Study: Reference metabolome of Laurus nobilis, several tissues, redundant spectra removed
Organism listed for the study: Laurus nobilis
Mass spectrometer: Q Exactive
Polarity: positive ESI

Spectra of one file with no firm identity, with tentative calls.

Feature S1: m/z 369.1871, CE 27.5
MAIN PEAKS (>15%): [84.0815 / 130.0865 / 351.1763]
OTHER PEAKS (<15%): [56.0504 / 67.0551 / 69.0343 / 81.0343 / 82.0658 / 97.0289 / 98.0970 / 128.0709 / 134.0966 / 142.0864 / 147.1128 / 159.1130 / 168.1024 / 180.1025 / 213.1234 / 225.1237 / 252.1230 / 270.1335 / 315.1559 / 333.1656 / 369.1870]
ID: Precursor loses H2O to 351.1763. Candidate ion formulas, none certain: C14H29N2O9+ 0.94. Top candidate: [M+H]+ of C14H28N2O9. Assuming C14H29N2O9+: peaks explained: 351.1763 C14H27N2O8+, 333.1656 C14H25N2O7+, 270.1335 C13H20NO5+, 252.1230 C13H18NO4+, 225.1237 C11H17N2O3+, 130.0865 C6H12NO2+, 128.0709 C6H10NO2+, 98.0970 C6H12N+, 84.0815 C5H10N+, 82.0658 C5H8N+. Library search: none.

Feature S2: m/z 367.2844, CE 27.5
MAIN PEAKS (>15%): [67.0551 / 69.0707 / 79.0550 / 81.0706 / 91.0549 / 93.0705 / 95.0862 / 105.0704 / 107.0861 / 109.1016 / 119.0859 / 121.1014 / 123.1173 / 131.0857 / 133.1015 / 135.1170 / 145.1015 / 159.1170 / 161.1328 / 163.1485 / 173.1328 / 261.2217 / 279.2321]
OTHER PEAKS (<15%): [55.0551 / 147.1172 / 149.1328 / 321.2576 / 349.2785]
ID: C22H39O4+; most likely C22H38O4 as [M+H]+. No structure assigned. Class: Fatty Acyls.
Peak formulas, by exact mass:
- 55.0551 C4H7+
- 67.0551 C5H7+
- 69.0707 C5H9+
- 79.0550 C6H7+
- 81.0706 C6H9+
- 91.0549 C7H7+
- 93.0705 C7H9+
- 95.0862 C7H11+
- 105.0704 C8H9+
- 107.0861 C8H11+
- 109.1016 C8H13+
- 119.0859 C9H11+
- 121.1014 C9H13+
- 123.1173 C9H15+
- 131.0857 C10H11+
- 133.1015 C10H13+
- 135.1170 C10H15+
- 145.1015 C11H13+
- 147.1172 C11H15+
- 149.1328 C11H17+
- 159.1170 C12H15+
- 161.1328 C12H17+
- 163.1485 C12H19+
- 173.1328 C13H17+
- 261.2217 C18H29O+
- 279.2321 C18H31O2+ (loss of C4H8O2)

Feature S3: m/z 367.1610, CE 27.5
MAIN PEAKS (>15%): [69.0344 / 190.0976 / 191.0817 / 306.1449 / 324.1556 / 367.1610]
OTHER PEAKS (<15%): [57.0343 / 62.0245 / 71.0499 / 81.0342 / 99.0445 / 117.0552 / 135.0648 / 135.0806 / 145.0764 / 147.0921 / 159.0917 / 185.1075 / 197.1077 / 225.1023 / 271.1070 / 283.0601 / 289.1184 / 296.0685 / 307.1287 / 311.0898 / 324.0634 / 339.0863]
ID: C16H23N4O6+; most likely C16H22N4O6 as [M+H]+. No structure assigned.
Peak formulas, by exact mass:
- 57.0343 C3H5O+
- 62.0245 CH4NO2+
- 69.0344 C4H5O+
- 71.0499 C4H7O+
- 81.0342 C5H5O+
- 99.0445 C5H7O2+
- 117.0552 C5H9O3+
- 135.0648 C5H11O4+
- 135.0806 C9H11O+
- 145.0764 C9H9N2+
- 147.0921 C9H11N2+
- 159.0917 C10H11N2+
- 185.1075 C12H13N2+
- 190.0976 C10H12N3O+
- 191.0817 C10H11N2O2+
- 197.1077 C13H13N2+
- 225.1023 C14H13N2O+
- 289.1184 C15H17N2O4+ (loss of CH6N2O2)
- 306.1449 C15H20N3O4+ (loss of CH3NO2)
- 307.1287 C15H19N2O5+ (loss of CH4N2O)
- 324.1556 C15H22N3O5+ (loss of HNCO)
- 367.1610 C16H23N4O6+ (precursor)

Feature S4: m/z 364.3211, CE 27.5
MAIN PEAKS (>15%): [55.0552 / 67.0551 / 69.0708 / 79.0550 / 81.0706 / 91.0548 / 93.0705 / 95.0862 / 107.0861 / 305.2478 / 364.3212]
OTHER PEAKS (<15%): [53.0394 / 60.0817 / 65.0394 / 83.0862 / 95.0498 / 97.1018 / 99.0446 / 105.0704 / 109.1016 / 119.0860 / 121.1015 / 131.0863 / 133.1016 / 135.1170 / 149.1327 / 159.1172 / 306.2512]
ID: C23H42NO2+; most likely C23H42NO2 as [M]+. No structure assigned. Class: Organonitrogen compounds.
Peak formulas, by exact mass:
- 55.0552 C4H7+
- 60.0817 C3H10N+
- 65.0394 C5H5+
- 67.0551 C5H7+
- 69.0708 C5H9+
- 79.0550 C6H7+
- 81.0706 C6H9+
- 83.0862 C6H11+
- 91.0548 C7H7+
- 93.0705 C7H9+
- 95.0862 C7H11+
- 97.1018 C7H13+
- 99.0446 C5H7O2+
- 105.0704 C8H9+
- 107.0861 C8H11+
- 109.1016 C8H13+
- 119.0860 C9H11+
- 121.1015 C9H13+
- 131.0863 C10H11+
- 133.1016 C10H13+
- 135.1170 C10H15+
- 149.1327 C11H17+
- 159.1172 C12H15+
- 305.2478 C20H33O2+ (loss of C3H9N)
- 364.3212 C23H42NO2+ (precursor)

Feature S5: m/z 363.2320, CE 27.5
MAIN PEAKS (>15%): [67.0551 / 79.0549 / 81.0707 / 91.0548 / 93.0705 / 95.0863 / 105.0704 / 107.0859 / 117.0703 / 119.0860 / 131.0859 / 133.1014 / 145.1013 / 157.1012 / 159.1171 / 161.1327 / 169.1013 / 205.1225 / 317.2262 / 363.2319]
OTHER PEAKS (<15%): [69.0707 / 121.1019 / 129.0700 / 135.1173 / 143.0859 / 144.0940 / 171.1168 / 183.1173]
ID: Ion formula probably C25H31O2+.
Peak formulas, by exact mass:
- 67.0551 C5H7+
- 69.0707 C5H9+
- 79.0549 C6H7+
- 81.0707 C6H9+
- 91.0548 C7H7+
- 93.0705 C7H9+
- 95.0863 C7H11+
- 105.0704 C8H9+
- 107.0859 C8H11+
- 117.0703 C9H9+
- 119.0860 C9H11+
- 121.1019 C9H13+
- 129.0700 C10H9+
- 131.0859 C10H11+
- 133.1014 C10H13+
- 135.1173 C10H15+
- 143.0859 C11H11+
- 144.0940 C11H12+•
- 145.1013 C11H13+
- 157.1012 C12H13+
- 159.1171 C12H15+
- 161.1327 C12H17+
- 169.1013 C13H13+
- 171.1168 C13H15+
- 183.1173 C14H15+
- 205.1225 C13H17O2+
- 317.2262 C24H29+ (loss of CH2O2)
- 363.2319 C25H31O2+ (precursor)

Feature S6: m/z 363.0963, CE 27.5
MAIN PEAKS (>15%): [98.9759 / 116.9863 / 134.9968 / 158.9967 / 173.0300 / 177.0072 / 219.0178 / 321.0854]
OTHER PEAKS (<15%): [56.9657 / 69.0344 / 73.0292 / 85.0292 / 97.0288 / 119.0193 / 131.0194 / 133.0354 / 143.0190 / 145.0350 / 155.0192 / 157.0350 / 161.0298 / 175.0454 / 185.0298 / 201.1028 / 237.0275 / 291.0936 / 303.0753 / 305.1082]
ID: Reads as calcium adduct ion (CaC13H23O9+).

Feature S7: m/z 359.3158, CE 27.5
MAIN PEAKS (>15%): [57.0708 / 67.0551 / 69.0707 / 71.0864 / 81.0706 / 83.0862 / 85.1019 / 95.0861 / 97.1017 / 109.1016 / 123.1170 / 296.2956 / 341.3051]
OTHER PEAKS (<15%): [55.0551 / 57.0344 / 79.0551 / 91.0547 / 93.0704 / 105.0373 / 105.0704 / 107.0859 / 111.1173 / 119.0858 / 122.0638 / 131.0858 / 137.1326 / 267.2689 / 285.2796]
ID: Likely the lipid MG 18:0 (C21H42O4, [M+H]+).
Peak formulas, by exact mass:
- 55.0551 C4H7+
- 57.0344 C3H5O+
- 57.0708 C4H9+
- 67.0551 C5H7+
- 69.0707 C5H9+
- 71.0864 C5H11+
- 79.0551 C6H7+
- 81.0706 C6H9+
- 83.0862 C6H11+
- 85.1019 C6H13+
- 93.0704 C7H9+
- 95.0861 C7H11+
- 97.1017 C7H13+
- 105.0704 C8H9+
- 109.1016 C8H13+
- 111.1173 C8H15+
- 123.1170 C9H15+
- 137.1326 C10H17+
- 267.2689 C18H35O+ (loss of C3H8O3)
- 285.2796 C18H37O2+ (loss of C3H6O2)
- 341.3051 C21H41O3+ (loss of H2O)

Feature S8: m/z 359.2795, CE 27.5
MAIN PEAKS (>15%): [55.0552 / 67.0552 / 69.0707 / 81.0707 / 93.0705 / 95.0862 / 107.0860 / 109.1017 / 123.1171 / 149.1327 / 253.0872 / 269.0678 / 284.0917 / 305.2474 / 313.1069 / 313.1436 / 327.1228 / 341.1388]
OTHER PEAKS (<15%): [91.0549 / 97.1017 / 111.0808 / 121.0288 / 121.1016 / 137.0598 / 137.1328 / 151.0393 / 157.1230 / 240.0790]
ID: Ion formula C20H39O5+; adduct and structure open.
Peak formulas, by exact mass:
- 55.0552 C4H7+
- 67.0552 C5H7+
- 69.0707 C5H9+
- 81.0707 C6H9+
- 91.0549 C7H7+
- 93.0705 C7H9+
- 95.0862 C7H11+
- 97.1017 C7H13+
- 107.0860 C8H11+
- 109.1017 C8H13+
- 111.0808 C7H11O+
- 121.0288 C7H5O2+
- 121.1016 C9H13+
- 123.1171 C9H15+
- 137.0598 C8H9O2+
- 137.1328 C10H17+
- 149.1327 C11H17+
- 157.1230 C9H17O2+
- 305.2474 C20H33O2+ (loss of 3 H2O)

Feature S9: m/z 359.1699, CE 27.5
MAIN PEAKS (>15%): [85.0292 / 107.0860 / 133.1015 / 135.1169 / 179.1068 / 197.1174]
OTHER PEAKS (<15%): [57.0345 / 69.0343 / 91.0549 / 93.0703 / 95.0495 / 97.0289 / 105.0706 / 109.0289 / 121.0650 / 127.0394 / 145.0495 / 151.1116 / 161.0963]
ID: Tentatively CC1(C)CC(OC2OC(CO)C(O)C(O)C2O)CC2(C)OC(=O)C=C12 or a related isomer (C17H26O8, [M+H]+). Class: Organooxygen compounds.
Peak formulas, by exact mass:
- 69.0343 C4H5O+
- 85.0292 C4H5O2+
- 91.0549 C7H7+
- 93.0703 C7H9+
- 97.0289 C5H5O2+
- 105.0706 C8H9+
- 107.0860 C8H11+
- 127.0394 C6H7O3+
- 133.1015 C10H13+
- 135.1169 C10H15+
- 161.0963 C11H13O+
- 179.1068 C11H15O2+
- 197.1174 C11H17O3+
Chance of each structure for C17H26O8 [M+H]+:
- CC1(C)CC(OC2OC(CO)C(O)C(O)C2O)CC2(C)OC(=O)C=C12, p=0.61
- other, p=0.39

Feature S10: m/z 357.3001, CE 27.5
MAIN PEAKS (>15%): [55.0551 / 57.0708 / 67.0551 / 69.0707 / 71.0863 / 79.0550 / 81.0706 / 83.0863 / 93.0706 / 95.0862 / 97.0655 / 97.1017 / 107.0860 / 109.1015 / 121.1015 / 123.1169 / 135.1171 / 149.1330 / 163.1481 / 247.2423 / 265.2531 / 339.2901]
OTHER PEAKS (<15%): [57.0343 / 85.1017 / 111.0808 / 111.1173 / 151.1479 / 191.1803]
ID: Tentatively the lipid MG 18:1 (C21H40O4, [M+H]+).
Peak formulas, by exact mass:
- 55.0551 C4H7+
- 57.0343 C3H5O+
- 57.0708 C4H9+
- 67.0551 C5H7+
- 69.0707 C5H9+
- 71.0863 C5H11+
- 79.0550 C6H7+
- 81.0706 C6H9+
- 83.0863 C6H11+
- 85.1017 C6H13+
- 93.0706 C7H9+
- 95.0862 C7H11+
- 97.0655 C6H9O+
- 97.1017 C7H13+
- 107.0860 C8H11+
- 109.1015 C8H13+
- 111.0808 C7H11O+
- 111.1173 C8H15+
- 121.1015 C9H13+
- 123.1169 C9H15+
- 135.1171 C10H15+
- 149.1330 C11H17+
- 151.1479 C11H19+
- 163.1481 C12H19+
- 191.1803 C14H23+
- 247.2423 C18H31+
- 265.2531 C18H33O+ (loss of C3H8O3)
- 339.2901 C21H39O3+ (loss of H2O)

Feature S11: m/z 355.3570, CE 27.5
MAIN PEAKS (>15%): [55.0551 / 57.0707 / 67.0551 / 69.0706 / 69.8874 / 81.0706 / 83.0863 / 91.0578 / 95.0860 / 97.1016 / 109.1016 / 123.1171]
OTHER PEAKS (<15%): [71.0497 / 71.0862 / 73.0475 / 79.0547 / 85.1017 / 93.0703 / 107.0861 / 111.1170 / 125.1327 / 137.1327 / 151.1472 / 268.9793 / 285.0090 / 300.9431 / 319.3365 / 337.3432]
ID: C23H47O2+; most likely C23H46O2 as [M+H]+. No structure assigned.
Peak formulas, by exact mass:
- 55.0551 C4H7+
- 57.0707 C4H9+
- 67.0551 C5H7+
- 69.0706 C5H9+
- 71.0497 C4H7O+
- 71.0862 C5H11+
- 79.0547 C6H7+
- 81.0706 C6H9+
- 83.0863 C6H11+
- 85.1017 C6H13+
- 93.0703 C7H9+
- 95.0860 C7H11+
- 97.1016 C7H13+
- 107.0861 C8H11+
- 109.1016 C8H13+
- 111.1170 C8H15+
- 123.1171 C9H15+
- 125.1327 C9H17+
- 137.1327 C10H17+
- 319.3365 C23H43+ (loss of 2 H2O)

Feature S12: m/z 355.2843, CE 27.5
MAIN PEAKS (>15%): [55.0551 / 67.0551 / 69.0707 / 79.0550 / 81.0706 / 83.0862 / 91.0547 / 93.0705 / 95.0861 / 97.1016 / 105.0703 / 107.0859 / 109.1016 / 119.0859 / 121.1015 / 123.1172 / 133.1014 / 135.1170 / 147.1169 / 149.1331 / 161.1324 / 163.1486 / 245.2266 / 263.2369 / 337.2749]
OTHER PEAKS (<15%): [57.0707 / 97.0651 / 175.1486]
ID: Ion formula C21H39O4+; adduct and structure open.
Peak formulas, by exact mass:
- 55.0551 C4H7+
- 57.0707 C4H9+
- 67.0551 C5H7+
- 69.0707 C5H9+
- 79.0550 C6H7+
- 81.0706 C6H9+
- 83.0862 C6H11+
- 91.0547 C7H7+
- 93.0705 C7H9+
- 95.0861 C7H11+
- 97.0651 C6H9O+
- 97.1016 C7H13+
- 105.0703 C8H9+
- 107.0859 C8H11+
- 109.1016 C8H13+
- 119.0859 C9H11+
- 121.1015 C9H13+
- 123.1172 C9H15+
- 133.1014 C10H13+
- 135.1170 C10H15+
- 147.1169 C11H15+
- 149.1331 C11H17+
- 161.1324 C12H17+
- 163.1486 C12H19+
- 175.1486 C13H19+
- 245.2266 C18H29+
- 263.2369 C18H31O+ (loss of C3H8O3)
- 337.2749 C21H37O3+ (loss of H2O)

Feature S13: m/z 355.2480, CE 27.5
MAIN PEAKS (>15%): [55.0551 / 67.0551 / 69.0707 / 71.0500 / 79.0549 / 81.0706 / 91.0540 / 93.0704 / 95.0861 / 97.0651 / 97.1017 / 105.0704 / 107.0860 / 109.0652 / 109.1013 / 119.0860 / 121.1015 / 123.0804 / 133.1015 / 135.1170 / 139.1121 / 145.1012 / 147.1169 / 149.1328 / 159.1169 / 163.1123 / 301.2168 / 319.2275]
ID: Precursor loses 2 H2O to 319.2275, 3 H2O to 301.2168. Fragments with one fitting formula: 163.1123 C11H15O+, 149.1328 C11H17+, 147.1169 C11H15+, 145.1012 C11H13+, 139.1121 C9H15O+, 135.1170 C10H15+, 133.1015 C10H13+, 123.0804 C8H11O+, 121.1015 C9H13+, 119.0860 C9H11+, 109.1013 C8H13+, 109.0652 C7H9O+, 107.0860 C8H11+, 105.0704 C8H9+, 97.1017 C7H13+, 97.0651 C6H9O+, 95.0861 C7H11+, 93.0704 C7H9+, 91.0540 C7H7+. Often a marker: 91.0540 (benzyl or tropylium); isomers are possible. Formula: undetermined. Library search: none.

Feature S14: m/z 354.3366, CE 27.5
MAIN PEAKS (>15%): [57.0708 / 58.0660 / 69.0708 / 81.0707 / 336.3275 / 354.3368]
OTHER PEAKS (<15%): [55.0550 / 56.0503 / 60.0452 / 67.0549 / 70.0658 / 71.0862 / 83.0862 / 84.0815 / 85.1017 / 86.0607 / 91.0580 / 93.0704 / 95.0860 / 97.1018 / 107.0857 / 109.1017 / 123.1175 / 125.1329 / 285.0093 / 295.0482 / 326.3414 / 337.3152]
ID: C22H44NO2+; most likely C22H43NO2 as [M+H]+. No structure assigned.
Peak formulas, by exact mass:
- 55.0550 C4H7+
- 56.0503 C3H6N+
- 57.0708 C4H9+
- 58.0660 C3H8N+
- 60.0452 C2H6NO+
- 67.0549 C5H7+
- 69.0708 C5H9+
- 70.0658 C4H8N+
- 71.0862 C5H11+
- 81.0707 C6H9+
- 83.0862 C6H11+
- 84.0815 C5H10N+
- 85.1017 C6H13+
- 86.0607 C4H8NO+
- 93.0704 C7H9+
- 95.0860 C7H11+
- 97.1018 C7H13+
- 107.0857 C8H11+
- 109.1017 C8H13+
- 123.1175 C9H15+
- 125.1329 C9H17+
- 336.3275 C22H42NO+ (loss of H2O)
- 354.3368 C22H44NO2+ (precursor)

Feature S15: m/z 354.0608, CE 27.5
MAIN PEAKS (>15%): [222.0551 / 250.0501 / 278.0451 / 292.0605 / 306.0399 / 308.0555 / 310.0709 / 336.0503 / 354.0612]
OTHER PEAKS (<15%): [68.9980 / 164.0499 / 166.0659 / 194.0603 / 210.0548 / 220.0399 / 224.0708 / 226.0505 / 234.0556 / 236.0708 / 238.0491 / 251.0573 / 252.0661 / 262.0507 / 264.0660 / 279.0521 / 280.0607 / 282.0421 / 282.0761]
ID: C18H12NO7+; most likely C18H11NO7 as [M+H]+. No structure assigned.
Peak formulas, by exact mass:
- 194.0603 C13H8NO+
- 222.0551 C14H8NO2+
- 234.0556 C15H8NO2+
- 250.0501 C15H8NO3+
- 252.0661 C15H10NO3+
- 264.0660 C16H10NO3+ (loss of C2H2O4)
- 280.0607 C16H10NO4+ (loss of C2H2O3)
- 292.0605 C17H10NO4+ (loss of CH2O3)
- 308.0555 C17H10NO5+ (loss of CH2O2)
- 310.0709 C17H12NO5+ (loss of CO2)
- 336.0503 C18H10NO6+ (loss of H2O)
- 354.0612 C18H12NO7+ (precursor)

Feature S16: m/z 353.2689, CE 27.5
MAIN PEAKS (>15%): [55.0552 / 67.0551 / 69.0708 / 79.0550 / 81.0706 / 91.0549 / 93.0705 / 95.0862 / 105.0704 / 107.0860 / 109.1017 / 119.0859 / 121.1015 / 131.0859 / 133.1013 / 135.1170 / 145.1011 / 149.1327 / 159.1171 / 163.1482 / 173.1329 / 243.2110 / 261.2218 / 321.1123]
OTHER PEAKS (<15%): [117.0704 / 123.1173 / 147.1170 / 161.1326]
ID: Tentatively the lipid MG 18:3 (C21H36O4, [M+H]+).
Peak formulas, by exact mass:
- 55.0552 C4H7+
- 67.0551 C5H7+
- 69.0708 C5H9+
- 79.0550 C6H7+
- 81.0706 C6H9+
- 91.0549 C7H7+
- 93.0705 C7H9+
- 95.0862 C7H11+
- 105.0704 C8H9+
- 107.0860 C8H11+
- 109.1017 C8H13+
- 117.0704 C9H9+
- 119.0859 C9H11+
- 121.1015 C9H13+
- 123.1173 C9H15+
- 131.0859 C10H11+
- 133.1013 C10H13+
- 135.1170 C10H15+
- 145.1011 C11H13+
- 147.1170 C11H15+
- 149.1327 C11H17+
- 159.1171 C12H15+
- 161.1326 C12H17+
- 163.1482 C12H19+
- 173.1329 C13H17+
- 243.2110 C18H27+
- 261.2218 C18H29O+ (loss of C3H8O3)

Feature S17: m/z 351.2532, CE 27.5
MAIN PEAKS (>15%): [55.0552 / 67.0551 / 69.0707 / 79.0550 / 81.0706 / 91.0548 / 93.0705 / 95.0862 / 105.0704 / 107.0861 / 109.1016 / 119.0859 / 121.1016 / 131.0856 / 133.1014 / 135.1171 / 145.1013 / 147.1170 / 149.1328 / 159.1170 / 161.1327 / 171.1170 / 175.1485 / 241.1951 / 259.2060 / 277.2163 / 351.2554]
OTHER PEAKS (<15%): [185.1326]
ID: C21H35O4+; most likely C21H34O4 as [M+H]+. No structure assigned.
Peak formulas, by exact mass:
- 55.0552 C4H7+
- 67.0551 C5H7+
- 69.0707 C5H9+
- 79.0550 C6H7+
- 81.0706 C6H9+
- 91.0548 C7H7+
- 93.0705 C7H9+
- 95.0862 C7H11+
- 105.0704 C8H9+
- 107.0861 C8H11+
- 109.1016 C8H13+
- 119.0859 C9H11+
- 121.1016 C9H13+
- 131.0856 C10H11+
- 133.1014 C10H13+
- 135.1171 C10H15+
- 145.1013 C11H13+
- 147.1170 C11H15+
- 149.1328 C11H17+
- 159.1170 C12H15+
- 161.1327 C12H17+
- 171.1170 C13H15+
- 175.1485 C13H19+
- 185.1326 C14H17+
- 241.1951 C18H25+
- 259.2060 C18H27O+ (loss of C3H8O3)
- 277.2163 C18H29O2+ (loss of C3H6O2)
- 351.2554 C21H35O4+ (precursor)

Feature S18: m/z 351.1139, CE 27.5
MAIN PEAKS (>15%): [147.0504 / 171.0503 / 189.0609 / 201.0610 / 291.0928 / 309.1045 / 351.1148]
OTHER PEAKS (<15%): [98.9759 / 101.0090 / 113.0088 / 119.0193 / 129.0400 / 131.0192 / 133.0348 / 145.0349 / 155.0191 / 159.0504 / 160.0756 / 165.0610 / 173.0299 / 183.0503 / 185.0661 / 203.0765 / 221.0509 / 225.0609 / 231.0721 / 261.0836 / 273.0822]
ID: Precursor loses C2H2O to 309.1045, C2H4O2 to 291.0928, C6H10O5 to 189.0609, C6H12O6 to 171.0503. Formula: undetermined. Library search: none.

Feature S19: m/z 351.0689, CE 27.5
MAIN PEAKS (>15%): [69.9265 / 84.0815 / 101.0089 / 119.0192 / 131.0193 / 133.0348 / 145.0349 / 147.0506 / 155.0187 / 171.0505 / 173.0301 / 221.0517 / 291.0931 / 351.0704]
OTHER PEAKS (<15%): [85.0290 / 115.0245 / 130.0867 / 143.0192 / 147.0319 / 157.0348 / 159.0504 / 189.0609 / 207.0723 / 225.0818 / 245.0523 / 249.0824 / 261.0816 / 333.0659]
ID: Fragments with one fitting formula: 130.0867 C6H12NO2+, 85.0290 C4H5O2+. Formula: undetermined. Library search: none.
